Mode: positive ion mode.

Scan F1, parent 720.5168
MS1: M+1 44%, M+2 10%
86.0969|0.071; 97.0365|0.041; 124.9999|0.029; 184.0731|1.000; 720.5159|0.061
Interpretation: Tentatively the lipid PC 30:1;O (C38H75NO9P, [M]+). Retention time: 705 s. Collision energy 30.

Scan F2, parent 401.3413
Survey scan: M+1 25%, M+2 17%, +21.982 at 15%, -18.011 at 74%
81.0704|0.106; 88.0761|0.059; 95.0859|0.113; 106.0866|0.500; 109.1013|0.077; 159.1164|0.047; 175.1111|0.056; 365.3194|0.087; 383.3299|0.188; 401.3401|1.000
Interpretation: C27H45O2+; most likely C27H44O2 as [M+H]+. No structure assigned. Retention time: 691 s. Collision energy 30.

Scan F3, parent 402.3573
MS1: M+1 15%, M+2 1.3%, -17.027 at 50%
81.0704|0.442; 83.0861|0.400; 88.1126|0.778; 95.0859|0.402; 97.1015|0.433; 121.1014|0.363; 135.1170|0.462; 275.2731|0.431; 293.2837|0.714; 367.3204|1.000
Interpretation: Mass differences fit H2O + NH3 to 367.3204. Composition C23H48NO4+; not identified further. Likely class: Glycerolipids. Retention time: 702 s. Collision energy 30.

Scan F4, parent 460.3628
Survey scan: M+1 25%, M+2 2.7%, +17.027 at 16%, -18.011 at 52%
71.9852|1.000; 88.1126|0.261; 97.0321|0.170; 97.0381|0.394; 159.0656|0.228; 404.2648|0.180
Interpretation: By mass alone: 159.0656 C7H11O4+, 88.1126 C5H14N+. Retention time: 690 s. Collision energy 30.

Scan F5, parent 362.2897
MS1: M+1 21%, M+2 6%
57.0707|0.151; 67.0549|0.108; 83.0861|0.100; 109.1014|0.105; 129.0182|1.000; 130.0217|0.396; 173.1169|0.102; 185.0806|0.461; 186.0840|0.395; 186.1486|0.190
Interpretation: Tentative composition C19H40NO5+. The call may need more than this one scan. Retention time: 692 s. Collision energy 30.

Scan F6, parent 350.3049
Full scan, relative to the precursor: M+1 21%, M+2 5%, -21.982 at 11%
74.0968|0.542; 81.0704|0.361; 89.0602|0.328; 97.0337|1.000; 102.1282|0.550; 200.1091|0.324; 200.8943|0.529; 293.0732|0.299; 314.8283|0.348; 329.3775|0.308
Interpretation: Tentative composition C22H40NO2+. Some main peaks are unassigned, so the spectrum may be mixed. Retention time: 712 s. Collision energy 30.

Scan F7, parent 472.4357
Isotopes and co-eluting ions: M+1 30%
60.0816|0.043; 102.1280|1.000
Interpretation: Tentative composition C28H58NO4+. Retention time: 707 s. Collision energy 30.

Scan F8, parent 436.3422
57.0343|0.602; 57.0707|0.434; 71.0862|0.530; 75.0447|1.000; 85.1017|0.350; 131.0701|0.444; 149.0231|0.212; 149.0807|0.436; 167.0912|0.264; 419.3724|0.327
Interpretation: Tentative composition C26H46NO4+. This scan alone may not settle the call. The spectrum may be mixed. Retention time: 703 s. Collision energy 30.
Candidates for C26H42O4 [M+NH4]+, with the chance of each: 20% Diisononyl phthalate, CC(C)CCCCCCOC(=O)c1ccccc1C(=O)OCCCCCCC(C)C; 80% none of these

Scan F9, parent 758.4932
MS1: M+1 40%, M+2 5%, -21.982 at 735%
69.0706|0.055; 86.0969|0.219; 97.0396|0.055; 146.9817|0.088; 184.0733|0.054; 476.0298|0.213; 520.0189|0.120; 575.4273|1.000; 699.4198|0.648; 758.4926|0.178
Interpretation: Tentative composition C38H74NNaO10P+. This ion alone may not settle the call. Retention time: 709 s. Collision energy 30.

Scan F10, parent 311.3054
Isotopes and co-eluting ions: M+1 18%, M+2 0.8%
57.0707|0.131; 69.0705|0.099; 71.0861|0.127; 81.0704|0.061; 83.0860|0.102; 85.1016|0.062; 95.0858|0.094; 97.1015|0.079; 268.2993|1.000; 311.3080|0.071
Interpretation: Composition C19H39N2O+; not identified further. Retention time: 694 s. Collision energy 30.

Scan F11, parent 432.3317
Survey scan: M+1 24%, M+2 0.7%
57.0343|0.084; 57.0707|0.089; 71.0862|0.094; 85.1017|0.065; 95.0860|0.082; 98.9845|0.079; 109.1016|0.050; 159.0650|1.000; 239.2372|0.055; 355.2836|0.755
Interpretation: Tentative composition C23H46NO6+. Retention time: 696 s. Collision energy 30.

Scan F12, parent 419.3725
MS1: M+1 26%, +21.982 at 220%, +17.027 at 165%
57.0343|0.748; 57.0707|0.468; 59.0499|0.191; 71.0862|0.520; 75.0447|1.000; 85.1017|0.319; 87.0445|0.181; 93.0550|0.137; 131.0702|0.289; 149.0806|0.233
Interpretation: [M+H]+ of C24H50O5; a weak lead is 3-(2-hydroxy-3-octadecoxypropoxy)propane-1,2-diol, CCCCCCCCCCCCCCCCCCOCC(O)COCC(O)CO or something close to it. Retention time: 708 s. Collision energy 30.
Candidates for C24H50O5 [M+H]+, with the chance of each: 30% 3-(2-hydroxy-3-octadecoxypropoxy)propane-1,2-diol, CCCCCCCCCCCCCCCCCCOCC(O)COCC(O)CO; 23% CC(C)CCCCCCCCCCCCCCCOCC(O)COCC(O)CO; 5% CCCCCCC(C)CCCCCCCCCCOCC(O)COCC(O)CO; 42% none of these

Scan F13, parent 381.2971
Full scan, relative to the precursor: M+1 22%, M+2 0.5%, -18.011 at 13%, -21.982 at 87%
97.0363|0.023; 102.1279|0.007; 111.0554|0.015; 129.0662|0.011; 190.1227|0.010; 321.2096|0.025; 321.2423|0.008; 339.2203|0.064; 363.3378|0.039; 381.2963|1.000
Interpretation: Composition C21H42NaO4+; not identified further. This ion alone may not settle the call. Retention time: 694 s. Collision energy 30.

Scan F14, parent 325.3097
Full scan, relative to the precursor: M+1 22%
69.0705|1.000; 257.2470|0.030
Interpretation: C21H41O2+; most likely C21H40O2 as [M+H]+. No structure assigned. Retention time: 709 s. Collision energy 30.
Candidates for C21H40O2 [M+H]+, with the chance of each: 23% 3-Methyl-3-butenyl hexadecanoate, C=C(C)CCOC(=O)CCCCCCCCCCCCCCC; 4% 2-methylbut-1-enyl hexadecanoate, CCCCCCCCCCCCCCCC(=O)OC=C(C)CC; 73% none of these

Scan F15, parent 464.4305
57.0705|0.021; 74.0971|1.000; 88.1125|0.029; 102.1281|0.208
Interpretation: By mass alone: 102.1281 C6H16N+, 74.0971 C4H12N+. The spectrum may be mixed. Retention time: 710 s. Collision energy 30.

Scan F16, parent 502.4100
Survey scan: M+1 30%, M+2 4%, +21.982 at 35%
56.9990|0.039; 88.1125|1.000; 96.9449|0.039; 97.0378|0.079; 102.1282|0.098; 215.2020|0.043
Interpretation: By mass alone: 102.1282 C6H16N+, 88.1125 C5H14N+. Ranked ion formulas (unconfirmed): C28H56NO6+ 0.67. Retention time: 692 s. Collision energy 30.

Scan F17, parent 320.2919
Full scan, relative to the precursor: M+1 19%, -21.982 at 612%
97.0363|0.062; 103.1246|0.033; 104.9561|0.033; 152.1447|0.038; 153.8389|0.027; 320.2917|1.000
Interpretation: Composition C19H39NNaO+; not identified further. This ion alone may not settle the call. Retention time: 710 s. Collision energy 30.

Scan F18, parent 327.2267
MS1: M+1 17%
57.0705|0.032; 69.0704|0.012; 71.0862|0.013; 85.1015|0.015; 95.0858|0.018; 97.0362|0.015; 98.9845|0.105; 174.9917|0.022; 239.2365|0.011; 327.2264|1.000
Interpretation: By mass alone: 95.0858 C7H11+, 85.1015 C6H13+, 69.0704 C5H9+. Retention time: 693 s. Collision energy 30.

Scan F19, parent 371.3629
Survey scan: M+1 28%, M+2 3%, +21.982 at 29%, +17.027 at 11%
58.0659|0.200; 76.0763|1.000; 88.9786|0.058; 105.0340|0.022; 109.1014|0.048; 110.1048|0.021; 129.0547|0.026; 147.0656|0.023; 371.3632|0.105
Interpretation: Tentative composition C22H47N2O2+. Retention time: 695 s. Collision energy 30.

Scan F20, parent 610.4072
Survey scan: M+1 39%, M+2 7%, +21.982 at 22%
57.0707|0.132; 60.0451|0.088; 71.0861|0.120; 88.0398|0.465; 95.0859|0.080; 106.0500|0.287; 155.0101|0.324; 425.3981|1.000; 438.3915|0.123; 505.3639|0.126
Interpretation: Composition C30H61NO9P+; not identified further. Likely class: Glycerophospholipids. Retention time: 702 s. Collision energy 30.

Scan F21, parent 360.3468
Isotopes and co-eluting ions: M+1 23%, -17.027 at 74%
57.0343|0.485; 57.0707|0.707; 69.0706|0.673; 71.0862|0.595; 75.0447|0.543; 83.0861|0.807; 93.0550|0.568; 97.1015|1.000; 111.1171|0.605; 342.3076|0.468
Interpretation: C21H46NO3+; most likely C21H42O3 as [M+NH4]+. No structure assigned. Retention time: 689 s. Collision energy 30.

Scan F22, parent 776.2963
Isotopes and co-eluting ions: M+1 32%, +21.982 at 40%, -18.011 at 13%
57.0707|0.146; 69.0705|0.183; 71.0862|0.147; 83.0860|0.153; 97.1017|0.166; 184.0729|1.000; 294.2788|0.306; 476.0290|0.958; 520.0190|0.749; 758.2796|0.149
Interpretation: By mass alone: 97.1017 C7H13+, 83.0860 C6H11+, 71.0862 C5H11+. Retention time: 697 s. Collision energy 30.

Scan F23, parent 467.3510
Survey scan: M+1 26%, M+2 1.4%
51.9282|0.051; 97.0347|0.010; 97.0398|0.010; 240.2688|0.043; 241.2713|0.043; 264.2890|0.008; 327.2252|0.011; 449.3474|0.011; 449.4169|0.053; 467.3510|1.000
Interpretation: By mass alone: 97.0398 C4H5N2O+. Retention time: 699 s. Collision energy 30.

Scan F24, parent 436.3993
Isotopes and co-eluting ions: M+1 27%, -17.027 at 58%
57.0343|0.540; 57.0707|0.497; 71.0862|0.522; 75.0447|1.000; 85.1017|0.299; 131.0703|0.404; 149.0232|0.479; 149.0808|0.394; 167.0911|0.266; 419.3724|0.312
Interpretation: [M+NH4]+ of C24H50O5; a weak lead is 3-(2-hydroxy-3-octadecoxypropoxy)propane-1,2-diol, CCCCCCCCCCCCCCCCCCOCC(O)COCC(O)CO or something close to it. Retention time: 707 s. Collision energy 30.
Candidates for C24H50O5 [M+NH4]+, with the chance of each: 26% 3-(2-hydroxy-3-octadecoxypropoxy)propane-1,2-diol, CCCCCCCCCCCCCCCCCCOCC(O)COCC(O)CO; 17% CC(C)CCCCCCCCCCCCCCCOCC(O)COCC(O)CO; 12% CCCCCCC(C)CCCCCCCCCCOCC(O)COCC(O)CO; 45% none of these

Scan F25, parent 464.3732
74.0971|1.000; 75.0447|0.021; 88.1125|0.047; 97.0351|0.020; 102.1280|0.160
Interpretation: Tentative composition C28H50NO4+. The spectrum may be mixed. Retention time: 704 s. Collision energy 30.

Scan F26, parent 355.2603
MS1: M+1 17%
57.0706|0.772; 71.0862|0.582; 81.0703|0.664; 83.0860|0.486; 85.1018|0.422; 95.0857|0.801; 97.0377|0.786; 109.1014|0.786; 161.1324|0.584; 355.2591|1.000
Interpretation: By mass alone: 109.1014 C8H13+, 95.0857 C7H11+, 81.0703 C6H9+. Retention time: 706 s. Collision energy 30.

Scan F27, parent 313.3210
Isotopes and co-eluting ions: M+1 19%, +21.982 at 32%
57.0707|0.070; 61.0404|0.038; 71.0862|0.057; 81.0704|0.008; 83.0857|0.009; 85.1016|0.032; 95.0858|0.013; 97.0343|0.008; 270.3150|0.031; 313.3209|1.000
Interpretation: Mass differences fit HNCO to 270.3150. [M+H]+ of C19H40N2O; a weak lead is octadecylurea, CCCCCCCCCCCCCCCCCCNC(N)=O or something close to it. Likely class: Carboximidic acids and derivatives. Retention time: 696 s. Collision energy 30.
Candidates for C19H40N2O [M+H]+, with the chance of each: 64% octadecylurea, CCCCCCCCCCCCCCCCCCNC(N)=O; 3% 16-methylheptadecylurea, CC(C)CCCCCCCCCCCCCCCNC(N)=O; 33% none of these

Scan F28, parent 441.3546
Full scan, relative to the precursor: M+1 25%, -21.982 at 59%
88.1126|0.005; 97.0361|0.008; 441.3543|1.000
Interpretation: Composition C24H50NaO5+; not identified further. This ion alone may not settle the call. Retention time: 697 s. Collision energy 30.

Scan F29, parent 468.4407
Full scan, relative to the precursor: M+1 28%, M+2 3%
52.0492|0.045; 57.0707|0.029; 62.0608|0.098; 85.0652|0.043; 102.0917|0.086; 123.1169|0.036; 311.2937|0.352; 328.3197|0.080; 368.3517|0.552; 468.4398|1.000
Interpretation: Composition C29H58NO3+; not identified further. Retention time: 711 s. Collision energy 30.

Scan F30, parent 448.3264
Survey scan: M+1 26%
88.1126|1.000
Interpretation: By mass alone: 88.1126 C5H14N+. Ranked ion formulas (unconfirmed): C23H46NO7+ 0.83. Retention time: 704 s. Collision energy 30.

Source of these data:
Sample origin: Mus musculus
MS platform: Thermo Q Exactive Plus Orbitrap
Material: Neuro2A cells
Time: 48 hours after transfection
Strain: N2A Piezo1 knockout cell line
Method: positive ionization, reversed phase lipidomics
Sample metadata: chromatography: Reversed phase; Agilent InfinityLab Poroshell 120 EC-C18 (100 x 3mm,2.7um)
Data set: Analysis of lipid profiles of N2A-Pz1-KO cells expressing tdTOMATO-vector (mock), TMEM120A, or TMEM120B
